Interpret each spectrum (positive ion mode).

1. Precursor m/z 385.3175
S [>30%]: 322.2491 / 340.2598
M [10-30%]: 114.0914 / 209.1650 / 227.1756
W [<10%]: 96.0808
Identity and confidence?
Candidate ion formulas, none certain: C20H41N4O3+ (83% of fragment height). Precursor loses C2H7N to 340.2598. Small ions: 114.0914 C6H12NO+, 96.0808 C6H10N+. Retention time: 3.8 min.

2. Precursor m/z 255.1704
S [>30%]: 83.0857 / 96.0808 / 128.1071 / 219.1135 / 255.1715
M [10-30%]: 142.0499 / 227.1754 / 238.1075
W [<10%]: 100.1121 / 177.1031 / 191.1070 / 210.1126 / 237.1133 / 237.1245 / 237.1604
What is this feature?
Ion formula probably C13H23N2O3+. This scan alone may not settle the call. Confidence 0.82. Retention time: 3.8 min.
Annotated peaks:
m/z 255.1715 C13H23N2O3+ precursor
m/z 237.1604 C13H21N2O2+ loss of H2O
m/z 227.1754 C12H23N2O2+ loss of CO
m/z 210.1126 C11H16NO3+ loss of C2H7N
m/z 191.1070 C12H15O2+ loss of CH8N2O
m/z 177.1031 C10H13N2O+ loss of C3H10O2
m/z 142.0499 C6H8NO3+
m/z 128.1071 C7H14NO+
m/z 100.1121 C6H14N+
m/z 96.0808 C6H10N+
m/z 83.0857 C6H11+

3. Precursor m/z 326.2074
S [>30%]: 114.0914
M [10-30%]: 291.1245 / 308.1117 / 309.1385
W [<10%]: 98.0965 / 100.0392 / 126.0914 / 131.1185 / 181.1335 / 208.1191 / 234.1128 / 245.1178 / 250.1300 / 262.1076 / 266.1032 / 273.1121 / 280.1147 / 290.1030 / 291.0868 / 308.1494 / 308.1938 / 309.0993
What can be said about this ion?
Candidate ion formulas, none certain: C16H28N3O4+ (32% of fragment height). Top candidate: [M+H]+ of C16H27N3O4. If C16H28N3O4+: main product ions: 234.1128 C13H16NO3+, 181.1335 C10H17N2O+, 131.1185 C6H15N2O+, 126.0914 C7H12NO+, 114.0914 C6H12NO+, 100.0392 C4H6NO2+, 98.0965 C6H12N+. Retention time: 3.9 min.

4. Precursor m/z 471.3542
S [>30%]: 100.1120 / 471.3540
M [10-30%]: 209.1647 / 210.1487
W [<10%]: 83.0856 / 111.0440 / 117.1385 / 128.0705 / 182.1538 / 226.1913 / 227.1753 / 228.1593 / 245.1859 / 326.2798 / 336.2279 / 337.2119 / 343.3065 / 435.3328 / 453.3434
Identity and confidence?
[M+H]+ of C24H46N4O5; a weak lead is NCCCCCCNC(=O)CCCCC(=O)NCCCCCCNC(=O)CCCCC(=O)O or something close to it. Confidence 0.52. Retention time: 3.9 min.
Chance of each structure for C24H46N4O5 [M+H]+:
NCCCCCCNC(=O)CCCCC(=O)NCCCCCCNC(=O)CCCCC(=O)O (0.40)
other (0.60)
Annotated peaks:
m/z 471.3540 C24H47N4O5+ precursor
m/z 453.3434 C24H45N4O4+ loss of H2O
m/z 435.3328 C24H43N4O3+ loss of 2 H2O
m/z 343.3065 C18H39N4O2+
m/z 326.2798 C18H36N3O2+
m/z 245.1859 C12H25N2O3+
m/z 228.1593 C12H22NO3+
m/z 227.1753 C12H23N2O2+
m/z 226.1913 C12H24N3O+
m/z 210.1487 C12H20NO2+
m/z 209.1647 C12H21N2O+
m/z 182.1538 C11H20NO+
m/z 128.0705 C6H10NO2+
m/z 117.1385 C6H17N2+
m/z 111.0440 C6H7O2+
m/z 100.1120 C6H14N+
m/z 83.0856 C6H11+

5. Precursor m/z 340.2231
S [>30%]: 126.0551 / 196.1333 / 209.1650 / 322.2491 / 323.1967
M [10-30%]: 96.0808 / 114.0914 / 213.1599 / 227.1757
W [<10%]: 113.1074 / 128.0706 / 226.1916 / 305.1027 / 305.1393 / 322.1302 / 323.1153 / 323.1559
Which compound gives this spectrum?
Ion formula probably C17H30N3O4+. This ion alone may not settle the call. Confidence 0.57. Retention time: 3.9 min.
Annotated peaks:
m/z 323.1967 C17H27N2O4+ loss of NH3
m/z 227.1757 C12H23N2O2+
m/z 226.1916 C12H24N3O+
m/z 213.1599 C11H21N2O2+
m/z 209.1650 C12H21N2O+
m/z 196.1333 C11H18NO2+
m/z 128.0706 C6H10NO2+
m/z 126.0551 C6H8NO2+
m/z 114.0914 C6H12NO+
m/z 113.1074 C6H13N2+
m/z 96.0808 C6H10N+

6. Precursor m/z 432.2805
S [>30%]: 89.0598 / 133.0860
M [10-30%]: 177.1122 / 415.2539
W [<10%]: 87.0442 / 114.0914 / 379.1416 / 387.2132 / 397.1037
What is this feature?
[M+NH4]+ of C18H38O10, probably Nonaethylene glycol, OCCOCCOCCOCCOCCOCCOCCOCCOCCO. Class: Organooxygen compounds. Confidence 0.85. Retention time: 3.9 min.
Chance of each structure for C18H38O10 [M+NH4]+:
Nonaethylene glycol, OCCOCCOCCOCCOCCOCCOCCOCCOCCO (0.85)
other (0.15)
Annotated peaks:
m/z 415.2539 C18H39O10+ loss of NH3
m/z 177.1122 C8H17O4+ from *CCOCCOCCOCCO
m/z 133.0860 C6H13O3+ from *CCOCCOCCO
m/z 89.0598 C4H9O2+ from *CCOCCO
m/z 87.0442 C4H7O2+

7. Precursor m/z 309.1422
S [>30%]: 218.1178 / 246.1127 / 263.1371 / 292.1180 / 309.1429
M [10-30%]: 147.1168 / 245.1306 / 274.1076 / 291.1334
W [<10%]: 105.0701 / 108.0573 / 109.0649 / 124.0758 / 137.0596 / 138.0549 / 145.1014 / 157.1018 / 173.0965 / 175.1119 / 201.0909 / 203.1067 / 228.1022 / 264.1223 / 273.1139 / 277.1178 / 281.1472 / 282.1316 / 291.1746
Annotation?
Ion formula probably C13H22N2NaO5+. This ion alone may not settle the call. Retention time: 3.9 min.

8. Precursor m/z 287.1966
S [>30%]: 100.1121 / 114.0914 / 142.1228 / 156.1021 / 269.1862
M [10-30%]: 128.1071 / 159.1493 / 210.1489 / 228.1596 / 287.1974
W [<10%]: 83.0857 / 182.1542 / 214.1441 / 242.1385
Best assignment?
Likely formula C14H26N2O4 ([M+H]+, ion C14H27N2O4+). Class: Fatty Acyls. This scan alone may not settle the call. Confidence 0.88. Retention time: 4.0 min.
Chance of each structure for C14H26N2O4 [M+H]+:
CC(=O)NCCCCCCNC(=O)CCCCC(=O)O (in silico) (0.15)
other (0.85)
Annotated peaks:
m/z 287.1974 C14H27N2O4+ precursor
m/z 269.1862 C14H25N2O3+ loss of H2O
m/z 242.1385 C12H20NO4+ loss of C2H7N
m/z 228.1596 C12H22NO3+ loss of C2H5NO
m/z 214.1441 C11H20NO3+ loss of C3H7NO
m/z 210.1489 C12H20NO2+ loss of C2H7NO2
m/z 182.1542 C11H20NO+
m/z 159.1493 C8H19N2O+
m/z 156.1021 C8H14NO2+
m/z 142.1228 C8H16NO+
m/z 128.1071 C7H14NO+
m/z 114.0914 C6H12NO+
m/z 100.1121 C6H14N+
m/z 83.0857 C6H11+

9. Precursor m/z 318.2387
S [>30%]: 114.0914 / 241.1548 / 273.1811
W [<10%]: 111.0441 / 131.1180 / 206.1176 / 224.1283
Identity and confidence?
Likely formula C15H28N2O4 ([M+NH4]+, ion C15H32N3O4+). Confidence 0.75. Retention time: 4.0 min.
Annotated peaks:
m/z 273.1811 C13H25N2O4+ loss of C2H7N
m/z 241.1548 C12H21N2O3+ loss of C3H11NO
m/z 131.1180 C6H15N2O+
m/z 114.0914 C6H12NO+
m/z 111.0441 C6H7O2+

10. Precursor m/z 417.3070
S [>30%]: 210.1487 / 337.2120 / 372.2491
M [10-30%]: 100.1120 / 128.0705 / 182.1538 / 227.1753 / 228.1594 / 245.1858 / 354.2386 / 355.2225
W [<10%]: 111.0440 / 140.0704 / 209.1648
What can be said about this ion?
Ion formula probably C20H41N4O5+. This scan alone may not settle the call. Confidence 0.71. Retention time: 4.0 min.
Annotated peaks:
m/z 372.2491 C18H34N3O5+ loss of C2H7N
m/z 354.2386 C18H32N3O4+ loss of C2H9NO
m/z 245.1858 C12H25N2O3+
m/z 228.1594 C12H22NO3+
m/z 227.1753 C12H23N2O2+
m/z 210.1487 C12H20NO2+
m/z 209.1648 C12H21N2O+
m/z 182.1538 C11H20NO+
m/z 140.0704 C7H10NO2+
m/z 128.0705 C6H10NO2+
m/z 111.0440 C6H7O2+
m/z 100.1120 C6H14N+

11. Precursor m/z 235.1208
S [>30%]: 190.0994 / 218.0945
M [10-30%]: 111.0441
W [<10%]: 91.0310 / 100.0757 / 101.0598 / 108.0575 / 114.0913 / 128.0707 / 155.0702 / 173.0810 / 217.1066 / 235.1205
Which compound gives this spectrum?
Likely formula C10H19ClN2O2 ([M+H]+, ion C10H20ClN2O2+). Confidence 0.76. Retention time: 4.0 min.
Chance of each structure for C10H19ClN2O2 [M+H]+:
NC(=O)CCCCC(=O)NCCCCCl (in silico) (0.14)
other (0.86)
Annotated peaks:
m/z 235.1205 C10H20ClN2O2+ precursor
m/z 218.0945 C10H17ClNO2+ loss of NH3
m/z 190.0994 C9H17ClNO+ loss of CH3NO
m/z 128.0707 C6H10NO2+
m/z 114.0913 C6H12NO+
m/z 111.0441 C6H7O2+
m/z 108.0575 C4H11ClN+
m/z 101.0598 C5H9O2+
m/z 100.0757 C5H10NO+
m/z 91.0310 C4H8Cl+

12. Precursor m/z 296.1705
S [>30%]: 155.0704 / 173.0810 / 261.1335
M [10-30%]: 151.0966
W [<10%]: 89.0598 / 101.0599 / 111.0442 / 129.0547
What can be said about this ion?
Ion formula C12H26NO7+; adduct and structure open. Confidence 0.99. Retention time: 4.0 min.
Annotated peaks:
m/z 261.1335 C12H21O6+ loss of H2O + NH3
m/z 155.0704 C8H11O3+
m/z 151.0966 C6H15O4+
m/z 129.0547 C6H9O3+
m/z 111.0442 C6H7O2+
m/z 101.0599 C5H9O2+
m/z 89.0598 C4H9O2+

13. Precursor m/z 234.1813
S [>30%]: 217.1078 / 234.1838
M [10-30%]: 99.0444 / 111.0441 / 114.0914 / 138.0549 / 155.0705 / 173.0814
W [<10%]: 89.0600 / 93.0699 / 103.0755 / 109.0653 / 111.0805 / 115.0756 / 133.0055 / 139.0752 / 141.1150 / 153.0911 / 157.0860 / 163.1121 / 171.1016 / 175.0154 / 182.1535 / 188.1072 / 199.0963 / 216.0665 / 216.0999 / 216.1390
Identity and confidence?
Small ions: 115.0756 C6H11O2+, 114.0914 C6H12NO+, 111.0805 C7H11O+, 103.0755 C5H11O2+, 89.0600 C4H9O2+. Retention time: 4.1 min.

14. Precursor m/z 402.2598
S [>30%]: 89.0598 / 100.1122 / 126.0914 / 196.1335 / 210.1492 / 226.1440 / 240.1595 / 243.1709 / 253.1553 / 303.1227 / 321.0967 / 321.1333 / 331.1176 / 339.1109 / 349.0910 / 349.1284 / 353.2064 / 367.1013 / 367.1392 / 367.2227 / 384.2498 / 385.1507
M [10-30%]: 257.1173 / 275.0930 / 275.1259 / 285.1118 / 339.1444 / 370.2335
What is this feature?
Ion formula C19H36N3O6+; adduct and structure open. This scan alone may not settle the call. Much of the strong signal is not assigned to this ion. Retention time: 4.1 min.

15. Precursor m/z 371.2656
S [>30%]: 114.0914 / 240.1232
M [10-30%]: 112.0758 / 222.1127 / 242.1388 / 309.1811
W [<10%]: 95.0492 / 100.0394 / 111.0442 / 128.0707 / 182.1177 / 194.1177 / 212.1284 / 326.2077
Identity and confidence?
Candidate ion formulas, none certain: C18H35N4O4+ (88% of fragment height). Small ions: 114.0914 C6H12NO+, 112.0758 C6H10NO+, 95.0492 C6H7O+. Retention time: 4.1 min.

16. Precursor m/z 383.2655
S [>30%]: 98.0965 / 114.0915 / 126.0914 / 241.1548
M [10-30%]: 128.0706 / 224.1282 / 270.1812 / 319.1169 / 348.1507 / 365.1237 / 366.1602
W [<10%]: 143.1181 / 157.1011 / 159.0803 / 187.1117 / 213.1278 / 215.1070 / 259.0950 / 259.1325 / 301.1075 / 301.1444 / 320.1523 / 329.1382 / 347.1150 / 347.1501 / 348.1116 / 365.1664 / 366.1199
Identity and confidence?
Ion formula probably C19H35N4O4+. Confidence 0.52. Retention time: 4.1 min.
Annotated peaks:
m/z 270.1812 C13H24N3O3+
m/z 241.1548 C12H21N2O3+
m/z 224.1282 C12H18NO3+
m/z 187.1117 C13H15O+
m/z 159.0803 C11H11O+
m/z 157.1011 C12H13+
m/z 143.1181 C7H15N2O+
m/z 128.0706 C6H10NO2+
m/z 126.0914 C7H12NO+
m/z 114.0915 C6H12NO+
m/z 98.0965 C6H12N+

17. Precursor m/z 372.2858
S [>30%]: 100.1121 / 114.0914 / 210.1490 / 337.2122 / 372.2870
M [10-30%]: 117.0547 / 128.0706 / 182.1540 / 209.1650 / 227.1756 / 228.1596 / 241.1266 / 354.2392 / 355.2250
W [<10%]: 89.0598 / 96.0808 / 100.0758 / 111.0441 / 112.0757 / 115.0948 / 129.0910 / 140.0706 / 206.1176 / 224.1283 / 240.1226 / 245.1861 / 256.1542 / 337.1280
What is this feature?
Ion formula probably C19H38N3O4+. Confidence 0.67. Retention time: 4.1 min.
Annotated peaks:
m/z 372.2870 C19H38N3O4+ precursor
m/z 256.1542 C13H22NO4+
m/z 245.1861 C12H25N2O3+
m/z 228.1596 C12H22NO3+
m/z 227.1756 C12H23N2O2+
m/z 210.1490 C12H20NO2+
m/z 209.1650 C12H21N2O+
m/z 182.1540 C11H20NO+
m/z 140.0706 C7H10NO2+
m/z 129.0910 C7H13O2+
m/z 128.0706 C6H10NO2+
m/z 117.0547 C5H9O3+
m/z 114.0914 C6H12NO+
m/z 112.0757 C6H10NO+
m/z 111.0441 C6H7O2+
m/z 100.1121 C6H14N+
m/z 100.0758 C5H10NO+
m/z 96.0808 C6H10N+

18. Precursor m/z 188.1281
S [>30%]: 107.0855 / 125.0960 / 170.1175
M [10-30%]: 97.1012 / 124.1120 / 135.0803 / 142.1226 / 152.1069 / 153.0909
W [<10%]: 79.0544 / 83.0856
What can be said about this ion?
Tentatively 9-amino-9-oxononanoic acid, NC(=O)CCCCCCCC(=O)O (C9H17NO3, [M+H]+). Class: Fatty Acyls. Confidence 0.53. Retention time: 4.2 min.
Chance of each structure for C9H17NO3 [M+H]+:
9-amino-9-oxononanoic acid, NC(=O)CCCCCCCC(=O)O (0.53)
8-amino-7-oxononanoic acid, CC(N)C(=O)CCCCCC(=O)O (0.07)
8-amino-2-methyl-8-oxooctanoic acid, CC(CCCCCC(N)=O)C(=O)O (0.05)
other (0.35)
Annotated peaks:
m/z 170.1175 C9H16NO2+ loss of H2O
m/z 153.0909 C9H13O2+ loss of H2O + NH3
m/z 152.1069 C9H14NO+ loss of 2 H2O
m/z 142.1226 C8H16NO+ loss of CH2O2
m/z 135.0803 C9H11O+ loss of 2 H2O + NH3
m/z 125.0960 C8H13O+ loss of CH5NO2
m/z 124.1120 C8H14N+ loss of CH2O2 + H2O
m/z 107.0855 C8H11+ loss of CH7NO3
m/z 97.1012 C7H13+ loss of C2H5NO3
m/z 83.0856 C6H11+
m/z 79.0544 C6H7+

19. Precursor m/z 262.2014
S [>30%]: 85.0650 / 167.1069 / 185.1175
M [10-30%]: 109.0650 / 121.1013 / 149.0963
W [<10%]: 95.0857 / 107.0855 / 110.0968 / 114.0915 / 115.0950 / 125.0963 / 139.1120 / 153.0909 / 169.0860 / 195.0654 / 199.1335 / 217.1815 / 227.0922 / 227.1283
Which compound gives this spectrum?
Likely formula C13H24O4 ([M+NH4]+, ion C13H28NO4+). Confidence 0.79. Retention time: 4.2 min.
Annotated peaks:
m/z 199.1335 C11H19O3+ loss of C2H9NO
m/z 185.1175 C10H17O3+ loss of C3H11NO
m/z 167.1069 C10H15O2+ loss of C3H13NO2
m/z 149.0963 C10H13O+
m/z 139.1120 C9H15O+
m/z 125.0963 C8H13O+
m/z 121.1013 C9H13+
m/z 109.0650 C7H9O+
m/z 107.0855 C8H11+
m/z 95.0857 C7H11+
m/z 85.0650 C5H9O+

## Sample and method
Source given for the study: environmental samples
MS platform: Q Exactive
Material: reef water dissolved organic matter
Setting: coral reef
Study: Moorea2021 Diel PearlJam Recharge
Keywords: Coral reefs, DOM
